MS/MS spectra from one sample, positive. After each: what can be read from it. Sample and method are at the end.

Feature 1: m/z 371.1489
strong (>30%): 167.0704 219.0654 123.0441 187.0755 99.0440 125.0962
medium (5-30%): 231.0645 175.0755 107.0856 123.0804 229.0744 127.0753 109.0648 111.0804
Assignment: Ion formula probably C21H23O6+. Estimated probability 0.81. tR 2.4 min.

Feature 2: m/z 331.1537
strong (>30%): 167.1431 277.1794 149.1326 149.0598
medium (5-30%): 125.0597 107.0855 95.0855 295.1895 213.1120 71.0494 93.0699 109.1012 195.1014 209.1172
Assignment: Ion C19H23O5+, likely [M+H]+ of C19H22O5; structure open. A better scan would help confirm this. Estimated probability 0.84. tR 2.5 min.

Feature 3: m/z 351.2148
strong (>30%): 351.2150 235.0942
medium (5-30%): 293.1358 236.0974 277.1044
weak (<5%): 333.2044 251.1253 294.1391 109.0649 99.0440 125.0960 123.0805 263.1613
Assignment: Ion C18H32NaO5+, likely [M+Na]+ of C18H32O5; structure open. Estimated probability 0.72. tR 2.5 min.

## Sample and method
Organism: Homo sapiens
MS platform: Q Exactive
Extract: ethanol-water (9:1)
Time: day 0
Method: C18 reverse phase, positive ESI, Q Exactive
Material: oral cavity swab
Repository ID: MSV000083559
